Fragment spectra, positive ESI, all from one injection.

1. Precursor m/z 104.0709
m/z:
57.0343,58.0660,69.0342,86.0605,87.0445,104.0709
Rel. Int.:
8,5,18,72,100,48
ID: [M+H]+ of C4H9NO2, probably gamma-Aminobutyric acid, NCCCC(=O)O. Confidence 0.75. RT = 8.7 min Collision energy 35.
Candidates for C4H9NO2 [M+H]+, with the chance of each: 0.75 gamma-Aminobutyric acid, NCCCC(=O)O; 0.25 none of these
Annotated peaks: 57.0343: C3H5O+ loss of CH5NO; 58.0660: C3H8N+ loss of CH2O2; 69.0342: C4H5O+ loss of H2O + NH3; 86.0605: C4H8NO+ loss of H2O; 87.0445: C4H7O2+ loss of NH3; 104.0709: C4H10NO2+ precursor

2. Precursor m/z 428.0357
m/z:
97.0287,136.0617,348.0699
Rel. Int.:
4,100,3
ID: [M+H]+ of C10H15N5O10P2; best candidate, uncertain: Adenosine 5'-diphosphate, Nc1ncnc2c1ncn2C1OC(COP(=O)(O)OP(=O)(O)O)C(O)C1O. Confidence 0.69. RT = 8.8 min Collision energy 35.
Candidates for C10H15N5O10P2 [M+H]+, with the chance of each: 0.69 Adenosine 5'-diphosphate, Nc1ncnc2c1ncn2C1OC(COP(=O)(O)OP(=O)(O)O)C(O)C1O; 0.05 Adenosine 3',5'-diphosphate, Nc1ncnc2c1ncn2C1OC(COP(=O)(O)O)C(OP(=O)(O)O)C1O; 0.26 none of these
Annotated peaks: 136.0617: C5H6N5+

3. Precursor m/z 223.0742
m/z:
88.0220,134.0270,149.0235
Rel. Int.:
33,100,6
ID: [M+H]+ of C7H14N2O4S, probably Cystathionine, NC(CCSCC(N)C(=O)O)C(=O)O. Confidence 0.88. RT = 8.8 min Collision energy 35.
Candidates for C7H14N2O4S [M+H]+, with the chance of each: 0.88 Cystathionine, NC(CCSCC(N)C(=O)O)C(=O)O; 0.12 none of these
Annotated peaks: 88.0220: C3H6NS+ loss of C4H9NO4; 134.0270: C4H8NO2S+ loss of C3H7NO2

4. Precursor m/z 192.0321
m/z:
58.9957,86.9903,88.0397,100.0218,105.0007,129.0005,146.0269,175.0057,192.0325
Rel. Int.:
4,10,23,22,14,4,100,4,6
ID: [M+H]+ of C6H9NO4S; best candidate, uncertain: 2-methyl-1,3-thiazolidine-2,4-dicarboxylic acid, CC1(C(=O)O)NC(C(=O)O)CS1. Confidence 0.50. RT = 8.4 min Collision energy 35.
Candidates for C6H9NO4S [M+H]+, with the chance of each: 0.50 2-methyl-1,3-thiazolidine-2,4-dicarboxylic acid, CC1(C(=O)O)NC(C(=O)O)CS1; 0.08 2-(carboxymethyl)-1,3-thiazolidine-4-carboxylic acid, O=C(O)CC1NC(C(=O)O)CS1; 0.05 2-methyl-1,3-thiazolidine-2,5-dicarboxylic acid, CC1(C(=O)O)NCC(C(=O)O)S1; 0.04 thiomorpholine-3,5-dicarboxylic acid, O=C(O)C1CSCC(C(=O)O)N1; 0.33 none of these
Annotated peaks: 86.9903: C3H3OS+ loss of C3H7NO3; 88.0397: C3H6NO2+ loss of C3H4O2S; 100.0218: C4H6NS+ loss of C2H4O4; 105.0007: C3H5O2S+ loss of C3H5NO2; 146.0269: C5H8NO2S+ loss of CH2O2; 175.0057: C6H7O4S+ loss of NH3; 192.0325: C6H10NO4S+ precursor

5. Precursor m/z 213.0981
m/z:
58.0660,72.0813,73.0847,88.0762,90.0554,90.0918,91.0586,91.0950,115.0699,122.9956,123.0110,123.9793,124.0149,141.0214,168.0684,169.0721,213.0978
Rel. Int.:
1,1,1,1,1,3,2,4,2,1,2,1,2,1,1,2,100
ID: The ion is C7H18NO4S+. The selected precursor is its M+1 isotope peak. Confidence 0.93. RT = 8.5 min Collision energy 35.

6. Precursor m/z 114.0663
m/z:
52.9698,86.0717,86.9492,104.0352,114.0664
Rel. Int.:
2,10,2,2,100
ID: Best ion formula, uncertain: C4H8N3O+. Confidence 0.54. RT = 8.9 min Collision energy 35.
Candidates for C4H7N3O [M+H]+, with the chance of each: 0.27 Creatinine, CN1CC(=O)NC1=N; 0.73 none of these
Annotated peaks: 86.0717: C3H8N3+ loss of CO; 114.0664: C4H8N3O+ precursor

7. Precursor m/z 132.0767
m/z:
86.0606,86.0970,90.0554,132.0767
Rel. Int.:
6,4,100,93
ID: [M+H]+ of C4H9N3O2; best candidate, uncertain: Creatine, CN(CC(=O)O)C(=N)N. Likely class: Carboxylic acids and derivatives. Confidence 0.68. RT = 8.7 min Collision energy 35.
Candidates for C4H9N3O2 [M+H]+, with the chance of each: 0.68 Creatine, CN(CC(=O)O)C(=N)N; 0.32 none of these
Annotated peaks: 90.0554: C3H8NO2+ loss of CH2N2; 132.0767: C4H10N3O2+ precursor

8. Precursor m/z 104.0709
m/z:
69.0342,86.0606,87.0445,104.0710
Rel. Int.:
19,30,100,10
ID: [M+H]+ of C4H9NO2, probably gamma-Aminobutyric acid, NCCCC(=O)O. Confidence 0.75. RT = 8.4 min Collision energy 35.
Candidates for C4H9NO2 [M+H]+, with the chance of each: 0.75 gamma-Aminobutyric acid, NCCCC(=O)O; 0.25 none of these
Annotated peaks: 69.0342: C4H5O+ loss of H2O + NH3; 86.0606: C4H8NO+ loss of H2O; 87.0445: C4H7O2+ loss of NH3; 104.0710: C4H10NO2+ precursor

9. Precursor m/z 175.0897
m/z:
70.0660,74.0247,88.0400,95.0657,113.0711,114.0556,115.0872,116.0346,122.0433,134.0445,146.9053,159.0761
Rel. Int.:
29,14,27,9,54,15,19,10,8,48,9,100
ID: Fragments with one fitting formula: 115.0872 C5H11N2O+, 113.0711 C5H9N2O+, 70.0660 C4H8N+. Possible markers: 70.0660 (proline immonium). No formula scored well. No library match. RT = 8.9 min Collision energy 35.

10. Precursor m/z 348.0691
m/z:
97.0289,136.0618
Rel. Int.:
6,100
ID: [M+H]+ of C10H14N5O7P; best candidate, uncertain: adenosine 5'-monophosphate, Nc1ncnc2c1ncn2C1OC(COP(=O)(O)O)C(O)C1O. Confidence 0.55. RT = 8.6 min Collision energy 35.
Candidates for C10H14N5O7P [M+H]+, with the chance of each: 0.55 adenosine 5'-monophosphate, Nc1ncnc2c1ncn2C1OC(COP(=O)(O)O)C(O)C1O; 0.06 2'-Adenylic acid, Nc1ncnc2c1ncn2C1OC(CO)C(O)C1OP(=O)(O)O; 0.39 none of these
Annotated peaks: 97.0289: C5H5O2+; 136.0618: C5H6N5+

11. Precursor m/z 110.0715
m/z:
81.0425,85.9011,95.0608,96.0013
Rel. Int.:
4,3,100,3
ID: Best ion formula, uncertain: C5H8N3+. A better scan would help confirm this. RT = 8.7 min Collision energy 35.

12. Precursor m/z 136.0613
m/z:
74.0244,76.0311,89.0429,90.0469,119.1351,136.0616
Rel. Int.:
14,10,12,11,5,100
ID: Best ion formula, uncertain: C5H6N5+. May be an in-source fragment. The spectrum may be mixed. RT = 8.5 min Collision energy 35.

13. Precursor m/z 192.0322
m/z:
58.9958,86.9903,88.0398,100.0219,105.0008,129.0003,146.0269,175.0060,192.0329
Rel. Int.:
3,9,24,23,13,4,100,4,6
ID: [M+H]+ of C6H9NO4S; best candidate, uncertain: 2-methyl-1,3-thiazolidine-2,4-dicarboxylic acid, CC1(C(=O)O)NC(C(=O)O)CS1. Confidence 0.50. RT = 8.8 min Collision energy 35.
Candidates for C6H9NO4S [M+H]+, with the chance of each: 0.50 2-methyl-1,3-thiazolidine-2,4-dicarboxylic acid, CC1(C(=O)O)NC(C(=O)O)CS1; 0.08 2-(carboxymethyl)-1,3-thiazolidine-4-carboxylic acid, O=C(O)CC1NC(C(=O)O)CS1; 0.05 2-methyl-1,3-thiazolidine-2,5-dicarboxylic acid, CC1(C(=O)O)NCC(C(=O)O)S1; 0.04 thiomorpholine-3,5-dicarboxylic acid, O=C(O)C1CSCC(C(=O)O)N1; 0.33 none of these
Annotated peaks: 86.9903: C3H3OS+ loss of C3H7NO3; 88.0398: C3H6NO2+ loss of C3H4O2S; 100.0219: C4H6NS+ loss of C2H4O4; 105.0008: C3H5O2S+ loss of C3H5NO2; 146.0269: C5H8NO2S+ loss of CH2O2; 192.0329: C6H10NO4S+ precursor

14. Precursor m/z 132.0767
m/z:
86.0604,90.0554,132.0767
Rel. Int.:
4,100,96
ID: [M+H]+ of C4H9N3O2; best candidate, uncertain: Creatine, CN(CC(=O)O)C(=N)N. Confidence 0.68. RT = 8.4 min Collision energy 35.
Candidates for C4H9N3O2 [M+H]+, with the chance of each: 0.68 Creatine, CN(CC(=O)O)C(=N)N; 0.32 none of these
Annotated peaks: 90.0554: C3H8NO2+ loss of CH2N2; 132.0767: C4H10N3O2+ precursor

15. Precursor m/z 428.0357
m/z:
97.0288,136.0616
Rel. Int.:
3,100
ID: [M+H]+ of C10H15N5O10P2; best candidate, uncertain: Adenosine 5'-diphosphate, Nc1ncnc2c1ncn2C1OC(COP(=O)(O)OP(=O)(O)O)C(O)C1O. Confidence 0.69. RT = 8.5 min Collision energy 35.
Candidates for C10H15N5O10P2 [M+H]+, with the chance of each: 0.69 Adenosine 5'-diphosphate, Nc1ncnc2c1ncn2C1OC(COP(=O)(O)OP(=O)(O)O)C(O)C1O; 0.05 Adenosine 3',5'-diphosphate, Nc1ncnc2c1ncn2C1OC(COP(=O)(O)O)C(OP(=O)(O)O)C1O; 0.26 none of these
Annotated peaks: 136.0616: C5H6N5+

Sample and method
Species: Mus musculus
Mass spectrometer: Thermo Q Exactive Orbitrap
Material: fetal brain
Genotype: Akita diabetic dam
Health: diabetic pregnancy (hyperglycemic)
Time: embryonic day 15
Treatment: 13C-glucose infusion of dam for 3 hours
Data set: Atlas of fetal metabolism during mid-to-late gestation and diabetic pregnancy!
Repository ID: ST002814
